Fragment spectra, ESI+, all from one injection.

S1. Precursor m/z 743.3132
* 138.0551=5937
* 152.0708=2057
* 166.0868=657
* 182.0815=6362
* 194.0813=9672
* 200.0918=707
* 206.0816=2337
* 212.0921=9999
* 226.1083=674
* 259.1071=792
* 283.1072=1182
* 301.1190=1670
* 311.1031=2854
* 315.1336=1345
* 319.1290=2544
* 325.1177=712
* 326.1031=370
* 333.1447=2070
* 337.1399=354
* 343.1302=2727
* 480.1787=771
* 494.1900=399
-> Fragments with one fitting formula: 166.0868 C9H12NO2+, 152.0708 C8H10NO2+, 138.0551 C7H8NO2+. tR 2.4 min.

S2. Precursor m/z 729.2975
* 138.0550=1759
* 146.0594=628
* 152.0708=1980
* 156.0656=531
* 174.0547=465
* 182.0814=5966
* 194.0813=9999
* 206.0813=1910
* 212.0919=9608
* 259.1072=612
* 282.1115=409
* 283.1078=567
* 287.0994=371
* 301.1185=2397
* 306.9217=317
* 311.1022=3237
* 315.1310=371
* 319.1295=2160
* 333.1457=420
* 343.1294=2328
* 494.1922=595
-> Best ion formula, uncertain: C35H45N4O13+. Another ion of the same compound would help confirm this. Estimated probability 0.63. tR 2.4 min.
Assigned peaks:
  494.1922 = C26H28N3O7+
  343.1294 = C18H19N2O5+
  333.1457 = C17H21N2O5+
  319.1295 = C16H19N2O5+
  311.1022 = C17H15N2O4+
  301.1185 = C16H17N2O4+
  283.1078 = C16H15N2O3+
  259.1072 = C14H15N2O3+
  212.0919 = C10H14NO4+
  206.0813 = C11H12NO3+
  194.0813 = C10H12NO3+
  182.0814 = C9H12NO3+
  174.0547 = C10H8NO2+
  156.0656 = C7H10NO3+
  152.0708 = C8H10NO2+
  146.0594 = C9H8NO+
  138.0550 = C7H8NO2+

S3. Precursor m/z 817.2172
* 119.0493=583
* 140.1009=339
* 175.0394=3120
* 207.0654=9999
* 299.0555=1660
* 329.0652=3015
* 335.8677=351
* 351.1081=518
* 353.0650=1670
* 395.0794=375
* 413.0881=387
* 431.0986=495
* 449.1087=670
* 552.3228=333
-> [M+H]+ of C38H40O20; a weak lead is 7-O-(6-sinapoylglucosyl)isoorientin, COc1cc(C=CC(=O)OCC2OC(Oc3cc4oc(-c5ccc(O)c(O)c5)cc(=O)c4c(O)c3C3OC(CO)C(O)C(O)C3O)C(O)C(O)C2O)cc(OC)c1O or something close to it. Class: Flavonoids. Estimated probability 0.53. tR 2.4 min.
Chance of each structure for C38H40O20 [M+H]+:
  7-O-(6-sinapoylglucosyl)isoorientin, COc1cc(C=CC(=O)OCC2OC(Oc3cc4oc(-c5ccc(O)c(O)c5)cc(=O)c4c(O)c3C3OC(CO)C(O)C(O)C3O)C(O)C(O)C2O)cc(OC)c1O 0.27
  none of these 0.73
Assigned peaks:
  449.1087 = C21H21O11+
  431.0986 = C21H19O10+
  353.0650 = C19H13O7+
  351.1081 = C17H19O8+
  329.0652 = C17H13O7+
  299.0555 = C16H11O6+
  207.0654 = C11H11O4+
  175.0394 = C10H7O3+
  119.0493 = C8H7O+

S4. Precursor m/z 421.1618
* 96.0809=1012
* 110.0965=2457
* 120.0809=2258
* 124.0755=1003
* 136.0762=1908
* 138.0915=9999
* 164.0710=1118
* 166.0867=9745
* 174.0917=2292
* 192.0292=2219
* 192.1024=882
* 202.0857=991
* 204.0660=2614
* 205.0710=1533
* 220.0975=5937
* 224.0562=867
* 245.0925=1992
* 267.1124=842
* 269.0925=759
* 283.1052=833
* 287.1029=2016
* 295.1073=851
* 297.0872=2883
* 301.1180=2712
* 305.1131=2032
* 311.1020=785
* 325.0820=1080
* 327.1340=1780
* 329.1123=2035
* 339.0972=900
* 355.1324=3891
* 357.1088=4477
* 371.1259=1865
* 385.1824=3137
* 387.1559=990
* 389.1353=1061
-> Ion C20H25N2O8+, likely [M+H]+ of C20H24N2O8; structure open. A better scan would help confirm this. Estimated probability 0.86. tR 2.5 min.
Assigned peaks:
  389.1353 = C19H21N2O7+ (CH4O lost)
  357.1088 = C18H17N2O6+ (C2H8O2 lost)
  339.0972 = C18H15N2O5+ (C2H10O3 lost)
  329.1123 = C17H17N2O5+ (C3H8O3 lost)
  327.1340 = C18H19N2O4+ (C2H6O4 lost)
  325.0820 = C17H13N2O5+ (C3H12O3 lost)
  311.1020 = C17H15N2O4+ (C3H10O4 lost)
  305.1131 = C15H17N2O5+ (C5H8O3 lost)
  301.1180 = C16H17N2O4+ (C4H8O4 lost)
  295.1073 = C17H15N2O3+ (C3H10O5 lost)
  287.1029 = C15H15N2O4+ (C5H10O4 lost)
  269.0925 = C15H13N2O3+ (C5H12O5 lost)
  267.1124 = C16H15N2O2+ (C4H10O6 lost)
  245.0925 = C13H13N2O3+ (C7H12O5 lost)
  224.0562 = C10H10NO5+ (C10H15NO3 lost)
  220.0975 = C12H14NO3+
  205.0710 = C8H13O6+
  204.0660 = C11H10NO3+
  202.0857 = C12H12NO2+
  192.1024 = C11H14NO2+
  192.0292 = C9H6NO4+
  174.0917 = C11H12NO+
  166.0867 = C9H12NO2+
  164.0710 = C9H10NO2+
  138.0915 = C8H12NO+
  136.0762 = C8H10NO+
  124.0755 = C7H10NO+
  120.0809 = C8H10N+
  110.0965 = C7H12N+
  96.0809 = C6H10N+

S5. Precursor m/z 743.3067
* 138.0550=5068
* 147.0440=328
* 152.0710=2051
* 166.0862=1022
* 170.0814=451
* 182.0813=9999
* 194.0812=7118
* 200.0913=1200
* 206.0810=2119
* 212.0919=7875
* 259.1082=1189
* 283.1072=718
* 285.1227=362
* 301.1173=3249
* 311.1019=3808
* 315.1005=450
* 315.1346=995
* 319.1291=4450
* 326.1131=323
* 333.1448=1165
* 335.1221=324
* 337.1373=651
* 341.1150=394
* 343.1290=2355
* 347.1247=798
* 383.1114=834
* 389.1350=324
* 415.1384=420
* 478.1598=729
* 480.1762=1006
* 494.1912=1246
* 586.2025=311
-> Fragments with one fitting formula: 152.0710 C8H10NO2+, 138.0550 C7H8NO2+. tR 2.5 min.

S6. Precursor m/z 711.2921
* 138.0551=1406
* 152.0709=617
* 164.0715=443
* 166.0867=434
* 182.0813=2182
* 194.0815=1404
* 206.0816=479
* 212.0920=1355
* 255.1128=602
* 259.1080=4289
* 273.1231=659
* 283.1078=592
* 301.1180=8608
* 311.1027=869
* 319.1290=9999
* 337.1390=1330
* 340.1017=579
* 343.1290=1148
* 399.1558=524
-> Candidate ion formulas, none certain: C40H43N2O10+ (score 0.19, explains 94%). Fragments with one fitting formula: 152.0709 C8H10NO2+, 138.0551 C7H8NO2+. tR 2.5 min.

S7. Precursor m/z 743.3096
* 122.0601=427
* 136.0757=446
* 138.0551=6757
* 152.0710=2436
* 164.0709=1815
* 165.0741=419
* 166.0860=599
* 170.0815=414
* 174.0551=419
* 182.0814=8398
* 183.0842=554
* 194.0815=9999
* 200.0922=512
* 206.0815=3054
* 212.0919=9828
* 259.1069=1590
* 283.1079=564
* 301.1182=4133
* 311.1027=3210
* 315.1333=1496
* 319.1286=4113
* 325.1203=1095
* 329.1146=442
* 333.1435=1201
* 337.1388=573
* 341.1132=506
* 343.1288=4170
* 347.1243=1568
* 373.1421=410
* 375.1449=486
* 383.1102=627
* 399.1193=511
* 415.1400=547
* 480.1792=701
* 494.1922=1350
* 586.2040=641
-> Fragments with one fitting formula: 152.0710 C8H10NO2+, 138.0551 C7H8NO2+. tR 2.5 min.

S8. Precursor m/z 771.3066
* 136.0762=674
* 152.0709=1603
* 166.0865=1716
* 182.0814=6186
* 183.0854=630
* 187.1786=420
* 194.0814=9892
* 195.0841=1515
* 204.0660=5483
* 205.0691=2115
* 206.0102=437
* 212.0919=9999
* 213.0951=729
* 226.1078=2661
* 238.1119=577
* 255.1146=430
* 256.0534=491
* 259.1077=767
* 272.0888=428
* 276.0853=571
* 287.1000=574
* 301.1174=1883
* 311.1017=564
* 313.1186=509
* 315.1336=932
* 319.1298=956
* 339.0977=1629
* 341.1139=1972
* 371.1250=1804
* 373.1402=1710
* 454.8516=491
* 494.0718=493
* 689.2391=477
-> Fragments with one fitting formula: 166.0865 C9H12NO2+, 152.0709 C8H10NO2+, 136.0762 C8H10NO+. tR 2.5 min.

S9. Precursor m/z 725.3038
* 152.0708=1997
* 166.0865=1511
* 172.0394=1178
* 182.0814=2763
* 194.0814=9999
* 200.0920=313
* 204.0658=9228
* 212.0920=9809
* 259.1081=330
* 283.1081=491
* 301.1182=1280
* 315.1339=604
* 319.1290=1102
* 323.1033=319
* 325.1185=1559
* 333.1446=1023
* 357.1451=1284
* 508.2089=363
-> Candidate ion formulas, none certain: C36H45N4O12+ (score 0.13, explains 100%). Fragments with one fitting formula: 166.0865 C9H12NO2+, 152.0708 C8H10NO2+. tR 2.6 min.

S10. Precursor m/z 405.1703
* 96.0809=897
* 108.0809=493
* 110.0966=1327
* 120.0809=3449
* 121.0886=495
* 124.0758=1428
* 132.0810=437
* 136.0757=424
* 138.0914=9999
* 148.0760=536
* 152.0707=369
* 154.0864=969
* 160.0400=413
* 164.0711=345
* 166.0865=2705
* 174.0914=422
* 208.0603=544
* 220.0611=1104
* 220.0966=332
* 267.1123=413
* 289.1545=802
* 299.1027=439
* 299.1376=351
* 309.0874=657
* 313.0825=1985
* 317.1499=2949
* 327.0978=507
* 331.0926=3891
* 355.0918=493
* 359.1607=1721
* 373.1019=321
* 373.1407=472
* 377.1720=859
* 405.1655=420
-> Fragments with one fitting formula: 154.0864 C8H12NO2+, 138.0914 C8H12NO+, 124.0758 C7H10NO+, 120.0809 C8H10N+, 110.0966 C7H12N+, 96.0809 C6H10N+. tR 2.6 min.

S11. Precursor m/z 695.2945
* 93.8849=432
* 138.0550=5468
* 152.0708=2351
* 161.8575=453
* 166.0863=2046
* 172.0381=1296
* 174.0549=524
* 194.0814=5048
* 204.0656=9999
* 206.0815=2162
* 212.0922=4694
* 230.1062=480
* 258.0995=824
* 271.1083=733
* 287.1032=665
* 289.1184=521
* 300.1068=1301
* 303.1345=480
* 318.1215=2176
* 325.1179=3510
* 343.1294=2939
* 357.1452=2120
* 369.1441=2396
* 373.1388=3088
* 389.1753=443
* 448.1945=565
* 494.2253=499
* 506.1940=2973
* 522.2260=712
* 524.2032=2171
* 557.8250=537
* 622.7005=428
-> Ion C35H43N4O11+, likely [M+H]+ of C35H42N4O11; structure open. Class: Tetrapyrroles and derivatives. A better scan would help confirm this. Estimated probability 0.80. tR 2.6 min.
Assigned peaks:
  524.2032 = C27H30N3O8+ (C8H13NO3 lost)
  389.1753 = C25H25O4+
  373.1388 = C19H21N2O6+
  369.1441 = C20H21N2O5+
  357.1452 = C19H21N2O5+
  343.1294 = C18H19N2O5+
  325.1179 = C18H17N2O4+
  318.1215 = C16H18N2O5+•
  303.1345 = C16H19N2O4+
  300.1068 = C11H16N4O6+•
  289.1184 = C15H17N2O4+
  287.1032 = C15H15N2O4+
  271.1083 = C15H15N2O3+
  212.0922 = C10H14NO4+
  206.0815 = C11H12NO3+
  204.0656 = C11H10NO3+
  194.0814 = C10H12NO3+
  174.0549 = C10H8NO2+
  166.0863 = C9H12NO2+
  152.0708 = C8H10NO2+
  138.0550 = C7H8NO2+

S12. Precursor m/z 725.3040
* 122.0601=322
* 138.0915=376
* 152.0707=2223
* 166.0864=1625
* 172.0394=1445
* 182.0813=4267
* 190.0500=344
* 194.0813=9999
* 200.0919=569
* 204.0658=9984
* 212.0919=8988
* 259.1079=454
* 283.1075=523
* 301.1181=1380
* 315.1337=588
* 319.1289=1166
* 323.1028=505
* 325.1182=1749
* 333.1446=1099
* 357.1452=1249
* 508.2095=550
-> Candidate ion formulas, none certain: C36H45N4O12+ (score 0.13, explains 100%). Fragments with one fitting formula: 152.0707 C8H10NO2+. tR 2.7 min.

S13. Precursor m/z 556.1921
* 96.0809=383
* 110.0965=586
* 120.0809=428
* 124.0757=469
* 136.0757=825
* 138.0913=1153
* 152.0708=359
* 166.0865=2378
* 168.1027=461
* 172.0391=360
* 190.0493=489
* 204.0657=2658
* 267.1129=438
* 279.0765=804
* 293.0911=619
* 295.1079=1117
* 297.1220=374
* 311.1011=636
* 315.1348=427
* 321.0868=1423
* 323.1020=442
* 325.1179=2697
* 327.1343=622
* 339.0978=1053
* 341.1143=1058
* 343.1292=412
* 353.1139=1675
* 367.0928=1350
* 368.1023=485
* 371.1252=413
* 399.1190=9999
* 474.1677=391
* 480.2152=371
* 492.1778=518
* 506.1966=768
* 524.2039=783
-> Candidate ion formulas, none certain: C27H30N3O10+ (score 0.16, explains 93%). Fragments with one fitting formula: 138.0913 C8H12NO+, 136.0757 C8H10NO+, 110.0965 C7H12N+. tR 2.7 min.

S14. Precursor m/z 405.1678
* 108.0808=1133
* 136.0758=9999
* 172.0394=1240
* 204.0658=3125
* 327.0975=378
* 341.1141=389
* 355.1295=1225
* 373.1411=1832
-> Losses from the precursor: CH4O to 373.1411. Fragments with one fitting formula: 136.0758 C8H10NO+, 108.0808 C7H10N+. tR 2.7 min.

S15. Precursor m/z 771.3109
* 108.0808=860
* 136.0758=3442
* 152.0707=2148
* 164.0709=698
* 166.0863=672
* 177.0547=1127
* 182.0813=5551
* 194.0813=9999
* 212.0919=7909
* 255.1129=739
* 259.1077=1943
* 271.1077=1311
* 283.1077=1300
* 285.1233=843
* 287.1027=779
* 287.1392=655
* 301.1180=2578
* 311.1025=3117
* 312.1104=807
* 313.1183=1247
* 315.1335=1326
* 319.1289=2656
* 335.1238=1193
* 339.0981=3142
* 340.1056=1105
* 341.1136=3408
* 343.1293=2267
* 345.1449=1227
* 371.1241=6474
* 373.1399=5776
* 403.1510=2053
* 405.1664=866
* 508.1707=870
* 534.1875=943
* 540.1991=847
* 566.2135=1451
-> Fragments with one fitting formula: 152.0707 C8H10NO2+, 136.0758 C8H10NO+, 108.0808 C7H10N+. tR 2.7 min.

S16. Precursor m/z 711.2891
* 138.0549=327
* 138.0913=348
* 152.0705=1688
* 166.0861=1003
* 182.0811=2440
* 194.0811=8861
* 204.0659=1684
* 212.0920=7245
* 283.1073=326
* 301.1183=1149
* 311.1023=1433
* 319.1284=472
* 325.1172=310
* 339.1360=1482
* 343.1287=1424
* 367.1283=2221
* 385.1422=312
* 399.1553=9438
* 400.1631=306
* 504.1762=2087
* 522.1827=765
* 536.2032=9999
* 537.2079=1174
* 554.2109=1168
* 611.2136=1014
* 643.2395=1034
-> Best ion formula, uncertain: C35H43N4O12+. Another ion of the same compound would help confirm this. Estimated probability 0.67. tR 2.7 min.
Assigned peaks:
  643.2395 = C34H35N4O9+ (CH8O3 lost)
  554.2109 = C25H34N2O12+•
  536.2032 = C28H30N3O8+ (C7H13NO4 lost)
  504.1762 = C27H26N3O7+
  399.1553 = C21H23N2O6+
  367.1283 = C20H19N2O5+
  343.1287 = C18H19N2O5+
  339.1360 = C22H17N3O+•
  319.1284 = C16H19N2O5+
  311.1023 = C17H15N2O4+
  301.1183 = C16H17N2O4+
  212.0920 = C10H14NO4+
  204.0659 = C11H10NO3+
  194.0811 = C10H12NO3+
  182.0811 = C9H12NO3+
  166.0861 = C9H12NO2+
  152.0705 = C8H10NO2+

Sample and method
Organism or sample type: Cucumis melo
Mass spectrometer: Q Exactive
Sample: treatment: Pseudomonas 3610; material: leaf 6
Title: bacterized plants
